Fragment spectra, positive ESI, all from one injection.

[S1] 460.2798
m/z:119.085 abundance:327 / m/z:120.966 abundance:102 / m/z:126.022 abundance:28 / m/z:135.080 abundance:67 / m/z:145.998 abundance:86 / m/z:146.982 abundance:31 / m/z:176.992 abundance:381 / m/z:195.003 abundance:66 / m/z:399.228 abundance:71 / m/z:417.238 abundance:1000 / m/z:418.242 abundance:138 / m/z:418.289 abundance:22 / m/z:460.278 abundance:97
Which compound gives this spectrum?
Tentatively the lipid LPE O-16:1 (C21H44NO6P, [M+Na]+). RT 374 s.
Fragment ions: 460.278 precursor | 417.238 C19H39NaO6P+ (C2H5N lost) | 399.228 C19H37NaO5P+ (C2H7NO lost) | 195.003 C3H9NaO6P+ | 176.992 C3H7NaO5P+ | 145.998 C2H6NNaO3P+ | 135.080 C9H11O+ | 119.085 C9H11+

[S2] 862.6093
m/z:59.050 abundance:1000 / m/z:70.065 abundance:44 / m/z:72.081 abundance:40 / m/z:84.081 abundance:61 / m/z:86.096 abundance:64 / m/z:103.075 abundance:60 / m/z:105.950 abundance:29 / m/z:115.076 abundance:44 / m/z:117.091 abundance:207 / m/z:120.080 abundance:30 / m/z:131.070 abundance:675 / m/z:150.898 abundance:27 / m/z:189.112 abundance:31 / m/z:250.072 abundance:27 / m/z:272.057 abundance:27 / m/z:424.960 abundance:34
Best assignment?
Low-mass fragments fit 131.070 C6H11O3+, 117.091 C6H13O2+, 103.075 C5H11O2+, 86.096 C5H12N+, 84.081 C5H10N+, 59.050 C3H7O+. RT 375 s.

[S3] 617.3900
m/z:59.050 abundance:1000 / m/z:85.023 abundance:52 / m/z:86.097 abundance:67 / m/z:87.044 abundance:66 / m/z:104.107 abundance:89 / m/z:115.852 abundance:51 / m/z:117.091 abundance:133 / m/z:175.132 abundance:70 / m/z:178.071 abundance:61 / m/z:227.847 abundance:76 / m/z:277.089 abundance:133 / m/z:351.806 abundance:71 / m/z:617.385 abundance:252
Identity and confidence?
Low-mass fragments fit 117.091 C6H13O2+, 104.107 C5H14NO+, 87.044 C4H7O2+, 86.097 C5H12N+, 59.050 C3H7O+. Tentative formulas, best first: C33H53N4O7+, score 0.12. RT 375 s.

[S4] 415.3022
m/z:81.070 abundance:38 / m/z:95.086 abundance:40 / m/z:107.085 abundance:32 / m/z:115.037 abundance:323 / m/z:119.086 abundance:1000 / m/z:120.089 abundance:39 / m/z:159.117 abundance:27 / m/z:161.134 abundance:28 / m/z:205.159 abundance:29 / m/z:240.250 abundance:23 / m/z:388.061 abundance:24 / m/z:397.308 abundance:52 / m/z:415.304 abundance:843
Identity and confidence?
Low-mass fragments fit 119.086 C9H11+. RT 376 s.

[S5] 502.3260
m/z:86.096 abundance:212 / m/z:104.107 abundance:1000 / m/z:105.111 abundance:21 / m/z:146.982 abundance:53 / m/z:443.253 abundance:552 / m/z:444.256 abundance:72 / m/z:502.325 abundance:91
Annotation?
C24H50NNaO6P+; most likely C24H50NO6P as [M+Na]+. No structure assigned. RT 377 s.
Fragment ions: 502.325 precursor | 443.253 C21H41NaO6P+ (C3H9N lost) | 146.982 C2H5NaO4P+ | 104.107 C5H14NO+ | 86.096 C5H12N+

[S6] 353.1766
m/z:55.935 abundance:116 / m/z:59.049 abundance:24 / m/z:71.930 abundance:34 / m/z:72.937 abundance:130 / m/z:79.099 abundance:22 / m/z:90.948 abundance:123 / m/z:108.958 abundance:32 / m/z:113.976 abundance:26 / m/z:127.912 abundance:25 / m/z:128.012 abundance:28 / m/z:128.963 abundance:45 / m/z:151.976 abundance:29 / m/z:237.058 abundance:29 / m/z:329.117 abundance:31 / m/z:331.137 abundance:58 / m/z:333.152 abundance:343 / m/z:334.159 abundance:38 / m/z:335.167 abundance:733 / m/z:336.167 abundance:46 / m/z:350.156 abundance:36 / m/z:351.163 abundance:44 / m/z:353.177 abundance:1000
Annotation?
Neutral losses: H2O to 335.167. Tentative formulas, best first: C20H22FN4O+, score 0.53. The first would be C20H21FN4O as [M+H]+. RT 378 s.

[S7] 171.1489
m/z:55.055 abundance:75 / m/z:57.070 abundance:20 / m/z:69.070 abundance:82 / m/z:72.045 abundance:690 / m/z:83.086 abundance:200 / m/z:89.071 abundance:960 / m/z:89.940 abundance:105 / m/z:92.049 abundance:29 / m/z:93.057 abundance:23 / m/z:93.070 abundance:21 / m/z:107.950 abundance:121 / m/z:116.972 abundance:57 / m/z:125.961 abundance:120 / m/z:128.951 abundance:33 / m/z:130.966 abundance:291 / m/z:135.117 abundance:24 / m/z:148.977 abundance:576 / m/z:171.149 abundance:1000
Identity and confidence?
Tentatively 3-Cyclohexyl-1,1-dimethylurea, CN(C)C(=O)NC1CCCCC1 or a related isomer (C9H18N2O, [M+H]+). RT 378 s.
Possible structures for C9H18N2O [M+H]+ (probability): 3-Cyclohexyl-1,1-dimethylurea, CN(C)C(=O)NC1CCCCC1: 0.35 | none of these: 0.65
Fragment ions: 171.149 precursor | 89.071 C3H9N2O+ (C6H10 lost) | 83.086 C6H11+ (C3H8N2O lost) | 72.045 C3H6NO+ (C6H13N lost) | 69.070 C5H9+ | 55.055 C4H7+

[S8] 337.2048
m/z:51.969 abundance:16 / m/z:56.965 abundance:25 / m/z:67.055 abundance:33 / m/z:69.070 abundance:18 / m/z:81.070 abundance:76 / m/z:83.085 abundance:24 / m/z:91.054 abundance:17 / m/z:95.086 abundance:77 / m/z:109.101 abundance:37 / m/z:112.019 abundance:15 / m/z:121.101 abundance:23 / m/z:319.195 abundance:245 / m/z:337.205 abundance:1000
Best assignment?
Neutral losses: H2O to 319.195. Low-mass fragments fit 121.101 C9H13+, 109.101 C8H13+, 95.086 C7H11+, 91.054 C7H7+, 83.085 C6H11+, 81.070 C6H9+, 69.070 C5H9+, 67.055 C5H7+. RT 379 s.

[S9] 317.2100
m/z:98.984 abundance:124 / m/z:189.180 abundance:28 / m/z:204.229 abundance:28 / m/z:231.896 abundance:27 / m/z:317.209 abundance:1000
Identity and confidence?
Ion formula probably C18H30NaO3+. A better scan would help confirm this. RT 379 s.

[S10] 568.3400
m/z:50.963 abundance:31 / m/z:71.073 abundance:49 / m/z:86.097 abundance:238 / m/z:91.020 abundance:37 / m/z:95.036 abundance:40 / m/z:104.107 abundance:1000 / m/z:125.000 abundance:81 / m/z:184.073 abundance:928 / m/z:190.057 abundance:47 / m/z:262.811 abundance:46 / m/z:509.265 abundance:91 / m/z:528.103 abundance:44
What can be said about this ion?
Tentatively the lipid LPC 22:6 (C30H50NO7P, [M+H]+). RT 382 s.
Fragment ions: 509.265 C27H42O7P+ (C3H9N lost) | 184.073 C5H15NO4P+ | 125.000 C2H6O4P+ | 104.107 C5H14NO+ | 86.097 C5H12N+

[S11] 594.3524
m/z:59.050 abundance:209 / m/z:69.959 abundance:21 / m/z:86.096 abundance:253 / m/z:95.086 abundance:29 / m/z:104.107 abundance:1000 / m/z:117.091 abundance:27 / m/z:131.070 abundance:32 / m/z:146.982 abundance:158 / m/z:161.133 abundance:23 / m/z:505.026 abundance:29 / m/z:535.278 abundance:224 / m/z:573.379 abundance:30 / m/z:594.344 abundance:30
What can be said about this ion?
Tentatively the lipid LPC 22:4 (C30H54NO7P, [M+Na]+). RT 383 s.
Fragment ions: 535.278 C27H45NaO7P+ (C3H9N lost) | 146.982 C2H5NaO4P+ | 104.107 C5H14NO+ | 86.096 C5H12N+ | 59.050 C3H7O+

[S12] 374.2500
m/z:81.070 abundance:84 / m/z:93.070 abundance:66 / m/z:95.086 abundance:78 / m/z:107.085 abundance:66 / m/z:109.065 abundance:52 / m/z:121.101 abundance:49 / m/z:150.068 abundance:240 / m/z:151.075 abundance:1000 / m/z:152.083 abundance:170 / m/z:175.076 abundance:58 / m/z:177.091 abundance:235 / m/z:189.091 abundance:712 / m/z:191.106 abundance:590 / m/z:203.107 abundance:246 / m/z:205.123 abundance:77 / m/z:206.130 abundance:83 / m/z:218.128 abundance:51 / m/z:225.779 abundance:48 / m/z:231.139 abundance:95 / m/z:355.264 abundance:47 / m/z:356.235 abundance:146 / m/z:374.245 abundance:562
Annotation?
Low-mass fragments fit 109.065 C7H9O+, 107.085 C8H11+, 95.086 C7H11+, 93.070 C7H9+, 81.070 C6H9+. RT 384 s.

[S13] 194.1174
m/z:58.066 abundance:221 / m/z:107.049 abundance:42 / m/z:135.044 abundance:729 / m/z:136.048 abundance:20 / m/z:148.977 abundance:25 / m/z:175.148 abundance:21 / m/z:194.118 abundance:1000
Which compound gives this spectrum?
Tentatively (4-carboxyphenyl)methyl-trimethylazanium, C[N+](C)(C)Cc1ccc(C(=O)O)cc1 (C11H16NO2, [M]+). RT 384 s.
Possible structures for C11H16NO2 [M]+ (probability): (4-carboxyphenyl)methyl-trimethylazanium, C[N+](C)(C)Cc1ccc(C(=O)O)cc1: 0.57 | (3-carboxyphenyl)methyl-trimethylazanium, C[N+](C)(C)Cc1cccc(C(=O)O)c1: 0.06 | none of these: 0.37
Fragment ions: 194.118 precursor | 135.044 C8H7O2+ (C3H9N lost) | 107.049 C7H7O+ (C4H9NO lost) | 58.066 C3H8N+

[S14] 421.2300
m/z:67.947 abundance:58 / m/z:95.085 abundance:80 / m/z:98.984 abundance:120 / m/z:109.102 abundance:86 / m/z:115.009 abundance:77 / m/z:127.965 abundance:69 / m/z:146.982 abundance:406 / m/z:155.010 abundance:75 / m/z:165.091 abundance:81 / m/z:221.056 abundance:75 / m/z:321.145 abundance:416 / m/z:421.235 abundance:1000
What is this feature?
Low-mass fragments fit 165.091 C10H13O2+, 109.102 C8H13+, 95.085 C7H11+. RT 385 s.

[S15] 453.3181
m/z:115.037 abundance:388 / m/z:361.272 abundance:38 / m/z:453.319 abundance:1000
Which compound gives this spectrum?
C24H46NaO6+; most likely C24H46O6 as [M+Na]+. No structure assigned. RT 385 s.
Fragment ions: 453.319 precursor | 361.272 C21H38NaO3+ (C3H8O3 lost) | 115.037 C3H8NaO3+

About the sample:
Organism: Mus musculus
Acquired on: Q Exactive
This injection: extract: methanol-water (1:1); method: reverse phase C18, positive ESI, Q Exactive; material: caecum
Data set: ABX 3D Mouse Plates 1-16
Tags: 3DMouse
Repository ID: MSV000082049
